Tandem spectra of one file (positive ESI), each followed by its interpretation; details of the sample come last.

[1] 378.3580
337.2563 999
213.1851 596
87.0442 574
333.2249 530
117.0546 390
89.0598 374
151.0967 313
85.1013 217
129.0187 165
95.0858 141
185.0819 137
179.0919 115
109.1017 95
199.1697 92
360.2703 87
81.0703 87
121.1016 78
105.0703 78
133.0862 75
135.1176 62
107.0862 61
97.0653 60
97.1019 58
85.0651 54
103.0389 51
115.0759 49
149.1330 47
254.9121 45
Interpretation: Best ion formula, uncertain: C21H48NO4+. This scan alone may not settle the call. It comes off at 11.3 min.

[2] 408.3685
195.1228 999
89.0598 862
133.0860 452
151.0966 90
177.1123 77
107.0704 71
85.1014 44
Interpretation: Tentatively 2-[2-[2-(2-tetradecoxyethoxy)ethoxy]ethoxy]ethanol, CCCCCCCCCCCCCCOCCOCCOCCOCCO or a related isomer (C22H46O5, [M+NH4]+). Likely class: Organooxygen compounds. It comes off at 11.4 min.
Ranked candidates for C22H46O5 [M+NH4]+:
2-[2-[2-(2-tetradecoxyethoxy)ethoxy]ethoxy]ethanol, CCCCCCCCCCCCCCOCCOCCOCCOCCO: 0.64
not listed: 0.36

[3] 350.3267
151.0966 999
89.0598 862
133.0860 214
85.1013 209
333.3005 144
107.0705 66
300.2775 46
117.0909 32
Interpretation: Peaks explained: 333.3005 C19H41O4+, 151.0966 C6H15O4+, 85.1013 C6H13+. Tentatively 2-[2-(2-tridecoxyethoxy)ethoxy]ethanol, CCCCCCCCCCCCCOCCOCCOCCO or a related isomer (C19H40O4, [M+NH4]+). Likely class: Organooxygen compounds. It comes off at 11.2 min.
Ranked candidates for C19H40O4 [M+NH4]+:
2-[2-(2-tridecoxyethoxy)ethoxy]ethanol, CCCCCCCCCCCCCOCCOCCOCCO: 0.57
not listed: 0.43

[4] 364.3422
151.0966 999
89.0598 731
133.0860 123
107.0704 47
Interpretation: Tentatively 2-[2-(2-tetradecoxyethoxy)ethoxy]ethanol, CCCCCCCCCCCCCCOCCOCCOCCO or a related isomer (C20H42O4, [M+NH4]+). Likely class: Organooxygen compounds. It comes off at 11.4 min.
Ranked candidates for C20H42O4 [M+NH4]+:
2-[2-(2-tetradecoxyethoxy)ethoxy]ethanol, CCCCCCCCCCCCCCOCCOCCOCCO: 0.60
not listed: 0.40

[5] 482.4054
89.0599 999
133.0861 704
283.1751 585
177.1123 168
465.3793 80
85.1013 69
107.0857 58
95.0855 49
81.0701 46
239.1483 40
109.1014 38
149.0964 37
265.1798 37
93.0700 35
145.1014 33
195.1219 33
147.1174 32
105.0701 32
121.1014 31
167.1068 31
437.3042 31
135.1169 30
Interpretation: Main product ions: 465.3793 C25H53O7+, 283.1751 C12H27O7+, 107.0857 C8H11+, 95.0855 C7H11+, 85.1013 C6H13+, 81.0701 C6H9+. Likely formula C25H52O7 ([M+NH4]+, ion C25H56NO7+). Likely class: Organooxygen compounds. It comes off at 11.2 min.
Ranked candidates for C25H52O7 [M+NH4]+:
CCCCCCCCCCCCCOCCOCCOCCOCCOCCOCCO: 0.28
CCCCCCCCCCCC(C)OCCOCCOCCOCCOCCOCCO (in silico): 0.06
not listed: 0.66

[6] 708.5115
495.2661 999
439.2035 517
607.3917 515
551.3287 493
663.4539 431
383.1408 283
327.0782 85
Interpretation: Ranked ion formulas (unconfirmed): C44H71NO4P+ (100% of fragment height). Precursor loses C2H7N to 663.4539. It comes off at 11.4 min.

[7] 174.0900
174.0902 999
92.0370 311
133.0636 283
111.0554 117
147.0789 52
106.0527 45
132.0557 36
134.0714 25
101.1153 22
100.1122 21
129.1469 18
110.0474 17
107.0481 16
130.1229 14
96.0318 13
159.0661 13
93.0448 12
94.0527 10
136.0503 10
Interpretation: Precursor loses HCN to 147.0789. Fragments with one fitting formula: 134.0714 C7H8N3+, 132.0557 C7H6N3+, 100.1122 C6H14N+. It comes off at 11.4 min.

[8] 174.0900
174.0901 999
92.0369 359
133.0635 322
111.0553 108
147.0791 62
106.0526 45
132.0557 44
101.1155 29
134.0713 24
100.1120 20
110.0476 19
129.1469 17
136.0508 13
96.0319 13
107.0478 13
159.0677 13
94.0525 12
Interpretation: Precursor loses HCN to 147.0791. Fragments with one fitting formula: 134.0713 C7H8N3+, 132.0557 C7H6N3+, 100.1120 C6H14N+. It comes off at 11.3 min.

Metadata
Source given for the study: environmental samples
Instrument: Q Exactive
Study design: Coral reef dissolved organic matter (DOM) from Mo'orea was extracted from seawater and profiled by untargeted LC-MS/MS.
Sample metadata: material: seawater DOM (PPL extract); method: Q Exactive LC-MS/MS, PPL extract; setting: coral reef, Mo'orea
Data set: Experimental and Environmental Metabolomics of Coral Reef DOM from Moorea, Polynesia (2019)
